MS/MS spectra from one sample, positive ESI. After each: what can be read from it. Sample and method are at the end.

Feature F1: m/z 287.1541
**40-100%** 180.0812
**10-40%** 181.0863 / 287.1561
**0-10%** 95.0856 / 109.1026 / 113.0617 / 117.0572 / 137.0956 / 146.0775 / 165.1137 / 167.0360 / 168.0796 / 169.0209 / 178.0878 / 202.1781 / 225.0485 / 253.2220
Ion formula probably C20H19N2+. A better scan would help confirm this. Confidence 0.71. Retention 317 s.
Fragment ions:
168.0796 C12H10N+
180.0812 C13H10N+
287.1561 precursor

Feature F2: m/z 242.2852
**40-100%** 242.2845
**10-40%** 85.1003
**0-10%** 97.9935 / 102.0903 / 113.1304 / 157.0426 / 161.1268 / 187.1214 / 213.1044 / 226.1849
Ion formula probably C16H36N+. Retention 344 s.

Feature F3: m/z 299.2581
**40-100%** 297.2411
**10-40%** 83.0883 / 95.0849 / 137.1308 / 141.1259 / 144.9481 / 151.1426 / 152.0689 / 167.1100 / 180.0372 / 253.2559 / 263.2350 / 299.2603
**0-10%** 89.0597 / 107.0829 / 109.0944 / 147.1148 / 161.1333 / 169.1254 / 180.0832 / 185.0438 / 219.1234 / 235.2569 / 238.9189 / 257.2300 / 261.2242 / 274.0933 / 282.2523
Ion C18H35O3+, likely [M+H]+ of C18H34O3; structure open. Retention 344 s.

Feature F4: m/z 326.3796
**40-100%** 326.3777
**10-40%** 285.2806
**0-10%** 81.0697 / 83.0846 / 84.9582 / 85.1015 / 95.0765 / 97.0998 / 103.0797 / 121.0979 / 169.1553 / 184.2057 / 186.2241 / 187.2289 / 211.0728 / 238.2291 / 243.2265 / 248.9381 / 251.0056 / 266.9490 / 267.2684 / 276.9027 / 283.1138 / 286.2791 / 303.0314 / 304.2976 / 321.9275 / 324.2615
Ion formula probably C22H48N+. A better scan would help confirm this. Retention 327 s.

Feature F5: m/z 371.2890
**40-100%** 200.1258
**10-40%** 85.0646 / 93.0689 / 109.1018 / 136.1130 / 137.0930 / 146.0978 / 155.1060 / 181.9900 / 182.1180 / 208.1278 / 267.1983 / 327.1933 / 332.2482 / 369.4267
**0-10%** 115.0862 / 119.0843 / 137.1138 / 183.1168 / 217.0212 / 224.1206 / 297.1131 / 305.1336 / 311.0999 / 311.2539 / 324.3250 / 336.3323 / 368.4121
Ion formula probably C20H39N2O4+. Another ion of the same compound would help confirm this. Retention 348 s.

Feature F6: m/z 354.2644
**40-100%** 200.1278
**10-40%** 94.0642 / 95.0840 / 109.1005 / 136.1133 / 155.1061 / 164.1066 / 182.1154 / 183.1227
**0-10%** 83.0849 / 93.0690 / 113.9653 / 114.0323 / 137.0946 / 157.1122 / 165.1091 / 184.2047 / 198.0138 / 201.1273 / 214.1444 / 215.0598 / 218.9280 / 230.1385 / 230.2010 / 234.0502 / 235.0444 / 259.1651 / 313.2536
Ion C20H36NO4+, likely [M+H]+ of C20H35NO4; structure open. A better scan would help confirm this. Confidence 0.71. Retention 348 s.
Fragment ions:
83.0849 C6H11+
93.0690 C7H9+
94.0642 C6H8N+
109.1005 C8H13+
155.1061 C9H15O2+
164.1066 C10H14NO+
184.2047 C12H26N+
200.1278 C10H18NO3+
214.1444 C11H20NO3+
230.1385 C11H20NO4+

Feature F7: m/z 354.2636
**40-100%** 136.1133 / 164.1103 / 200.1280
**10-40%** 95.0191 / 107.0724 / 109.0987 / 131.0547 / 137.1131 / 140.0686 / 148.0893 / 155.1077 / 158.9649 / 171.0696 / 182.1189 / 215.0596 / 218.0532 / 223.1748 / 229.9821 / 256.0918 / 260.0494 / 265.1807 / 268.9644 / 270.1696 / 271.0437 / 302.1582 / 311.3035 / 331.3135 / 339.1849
Ion C20H36NO4+, likely [M+H]+ of C20H35NO4; structure open. Some main peaks are unassigned, so the spectrum may be mixed. Retention 349 s.

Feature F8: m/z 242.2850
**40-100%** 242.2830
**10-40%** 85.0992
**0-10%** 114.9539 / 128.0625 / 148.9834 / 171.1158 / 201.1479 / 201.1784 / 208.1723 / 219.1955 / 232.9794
Ion formula probably C16H36N+. Retention 316 s.

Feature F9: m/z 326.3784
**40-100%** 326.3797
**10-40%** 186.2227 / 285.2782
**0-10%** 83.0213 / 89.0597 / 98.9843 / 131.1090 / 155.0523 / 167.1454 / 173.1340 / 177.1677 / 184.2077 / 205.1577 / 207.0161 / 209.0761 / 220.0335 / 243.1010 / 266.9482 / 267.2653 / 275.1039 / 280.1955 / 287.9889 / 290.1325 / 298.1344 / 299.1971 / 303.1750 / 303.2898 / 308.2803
Ion formula probably C22H48N+. Retention 328 s.

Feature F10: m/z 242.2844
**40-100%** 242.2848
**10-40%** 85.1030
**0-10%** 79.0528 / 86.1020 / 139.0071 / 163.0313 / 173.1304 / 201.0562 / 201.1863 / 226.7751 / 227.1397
Ion formula C16H36N+; adduct and structure open. Retention 330 s.

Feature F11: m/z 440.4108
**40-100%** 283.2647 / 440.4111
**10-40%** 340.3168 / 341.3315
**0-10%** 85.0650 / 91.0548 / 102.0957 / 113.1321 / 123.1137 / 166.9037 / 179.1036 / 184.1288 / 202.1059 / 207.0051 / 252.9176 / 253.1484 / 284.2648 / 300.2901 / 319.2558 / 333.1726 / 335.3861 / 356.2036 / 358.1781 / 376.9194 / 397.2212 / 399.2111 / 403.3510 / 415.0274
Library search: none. No confident formula. Low-mass fragments fit 113.1321 C8H17+, 91.0548 C7H7+, 85.0650 C5H9O+. Retention 322 s.

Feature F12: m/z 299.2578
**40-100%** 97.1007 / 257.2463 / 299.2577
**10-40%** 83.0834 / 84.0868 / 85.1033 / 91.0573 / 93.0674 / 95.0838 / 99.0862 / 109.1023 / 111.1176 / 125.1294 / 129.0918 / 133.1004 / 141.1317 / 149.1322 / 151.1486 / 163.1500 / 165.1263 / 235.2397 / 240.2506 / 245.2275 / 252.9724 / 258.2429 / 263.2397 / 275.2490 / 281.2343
Ion formula C18H35O3+; adduct and structure open. Retention 337 s.

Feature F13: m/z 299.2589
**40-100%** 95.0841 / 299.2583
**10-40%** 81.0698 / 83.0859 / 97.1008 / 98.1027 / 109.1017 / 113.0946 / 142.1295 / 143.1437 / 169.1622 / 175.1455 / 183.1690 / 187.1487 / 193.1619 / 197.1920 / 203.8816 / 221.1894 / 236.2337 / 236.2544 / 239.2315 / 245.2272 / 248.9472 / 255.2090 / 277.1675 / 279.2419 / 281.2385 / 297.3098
Ion formula C18H35O3+; adduct and structure open. Retention 333 s.

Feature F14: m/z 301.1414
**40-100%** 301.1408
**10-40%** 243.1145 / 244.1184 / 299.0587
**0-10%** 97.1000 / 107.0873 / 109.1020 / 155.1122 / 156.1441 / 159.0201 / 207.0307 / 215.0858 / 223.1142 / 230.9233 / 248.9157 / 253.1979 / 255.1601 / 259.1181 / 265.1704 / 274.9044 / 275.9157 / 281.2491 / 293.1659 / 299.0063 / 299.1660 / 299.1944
Ion formula probably C16H22NaO4+. Another ion of the same compound would help confirm this. Retention 315 s.

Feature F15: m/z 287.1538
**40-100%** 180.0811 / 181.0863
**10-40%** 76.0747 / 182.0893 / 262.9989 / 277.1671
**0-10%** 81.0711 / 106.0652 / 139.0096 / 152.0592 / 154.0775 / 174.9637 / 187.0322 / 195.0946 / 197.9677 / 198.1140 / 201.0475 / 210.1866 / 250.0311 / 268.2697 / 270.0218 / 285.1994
Ion formula probably C20H19N2+. A better scan would help confirm this. Retention 318 s.

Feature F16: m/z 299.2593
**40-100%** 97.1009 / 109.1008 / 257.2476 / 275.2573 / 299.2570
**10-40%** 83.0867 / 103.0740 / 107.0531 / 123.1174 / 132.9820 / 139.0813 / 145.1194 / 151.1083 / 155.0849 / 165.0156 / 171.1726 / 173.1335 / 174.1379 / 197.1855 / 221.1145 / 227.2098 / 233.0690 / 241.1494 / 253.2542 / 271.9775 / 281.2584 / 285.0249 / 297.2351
Ion formula probably C18H35O3+. Retention 333 s.

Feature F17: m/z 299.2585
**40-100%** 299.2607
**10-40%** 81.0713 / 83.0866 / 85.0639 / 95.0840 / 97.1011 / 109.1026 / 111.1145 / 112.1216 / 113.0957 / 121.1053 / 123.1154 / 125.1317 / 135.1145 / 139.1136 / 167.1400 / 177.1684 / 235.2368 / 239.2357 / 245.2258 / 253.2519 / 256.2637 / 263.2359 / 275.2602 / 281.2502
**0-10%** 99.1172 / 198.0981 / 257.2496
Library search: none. No confident formula. Neutral losses: 2 H2O to 263.2359, CH2O2 to 253.2519, 3 H2O to 245.2258, C2H4O2 to 239.2357. Low-mass fragments fit 125.1317 C9H17+, 99.1172 C7H15+, 97.1011 C7H13+. Retention 336 s.

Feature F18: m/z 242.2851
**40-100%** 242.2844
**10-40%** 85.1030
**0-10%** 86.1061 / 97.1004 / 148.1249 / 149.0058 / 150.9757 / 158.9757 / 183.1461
Ion formula probably C16H36N+. Retention 334 s.

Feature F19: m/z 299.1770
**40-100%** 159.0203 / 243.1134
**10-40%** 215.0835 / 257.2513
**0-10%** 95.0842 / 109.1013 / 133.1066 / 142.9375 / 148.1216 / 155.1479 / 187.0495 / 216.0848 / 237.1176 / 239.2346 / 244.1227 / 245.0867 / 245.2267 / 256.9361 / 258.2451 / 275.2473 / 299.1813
Ion formula probably C16H28O3P+. Confidence 0.63. Retention 313 s.
Chance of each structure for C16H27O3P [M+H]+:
20% [hexoxy(2-methylpropoxy)phosphoryl]benzene, CCCCCCOP(=O)(OCC(C)C)c1ccccc1
11% [2-methylpentoxy(2-methylpropoxy)phosphoryl]benzene, CCCC(C)COP(=O)(OCC(C)C)c1ccccc1
9% [butoxy(hexoxy)phosphoryl]benzene, CCCCCCOP(=O)(OCCCC)c1ccccc1
60% other
Fragment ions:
159.0203 C6H8O3P+
215.0835 C10H16O3P+ (C6H12 lost)
243.1134 C12H20O3P+ (C4H8 lost)

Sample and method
MS platform: maXis
Run type: blank
Data set: AMG 500 09202016
